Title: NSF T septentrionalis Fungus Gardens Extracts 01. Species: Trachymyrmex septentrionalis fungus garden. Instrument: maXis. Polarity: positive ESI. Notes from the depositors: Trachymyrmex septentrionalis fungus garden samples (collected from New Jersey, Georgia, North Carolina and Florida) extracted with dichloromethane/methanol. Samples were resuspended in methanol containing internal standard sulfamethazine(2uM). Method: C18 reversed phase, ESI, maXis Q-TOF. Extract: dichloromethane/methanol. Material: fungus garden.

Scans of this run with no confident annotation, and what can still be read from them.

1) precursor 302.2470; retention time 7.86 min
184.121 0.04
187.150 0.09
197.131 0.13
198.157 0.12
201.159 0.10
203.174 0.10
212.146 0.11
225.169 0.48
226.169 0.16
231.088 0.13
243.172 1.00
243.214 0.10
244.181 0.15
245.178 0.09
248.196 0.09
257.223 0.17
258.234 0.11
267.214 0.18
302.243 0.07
Best ion formula, uncertain: C20H32NO+. Another ion of the same compound would help confirm this.

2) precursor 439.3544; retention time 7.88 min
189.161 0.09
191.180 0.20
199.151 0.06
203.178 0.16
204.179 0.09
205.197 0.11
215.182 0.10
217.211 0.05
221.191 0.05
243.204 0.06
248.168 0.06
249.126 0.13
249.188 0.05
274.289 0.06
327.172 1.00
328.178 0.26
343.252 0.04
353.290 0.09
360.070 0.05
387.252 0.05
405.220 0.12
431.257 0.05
Ion formula C30H47O2+; adduct and structure open. A better scan would help confirm this. Much of the strong signal is not assigned to this ion.

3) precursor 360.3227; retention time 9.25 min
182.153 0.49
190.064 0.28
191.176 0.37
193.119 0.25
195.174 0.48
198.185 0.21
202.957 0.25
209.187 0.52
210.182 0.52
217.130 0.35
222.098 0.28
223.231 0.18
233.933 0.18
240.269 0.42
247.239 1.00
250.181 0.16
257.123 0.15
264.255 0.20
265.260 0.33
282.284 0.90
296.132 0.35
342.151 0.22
Ion formula C22H43NNaO+; adduct and structure open. Another ion of the same compound would help confirm this.

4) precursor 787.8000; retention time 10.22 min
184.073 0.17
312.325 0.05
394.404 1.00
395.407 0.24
Best ion formula, uncertain: C52H103N2O2+. Another ion of the same compound would help confirm this.
Assigned peaks: 312.325 C20H42NO+; 394.404 C26H52NO+

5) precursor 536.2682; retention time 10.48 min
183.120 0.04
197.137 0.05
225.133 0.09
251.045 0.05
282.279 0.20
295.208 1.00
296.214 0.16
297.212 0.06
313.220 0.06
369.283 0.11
Formula candidates: C28H42NO7S+, score 0.11.
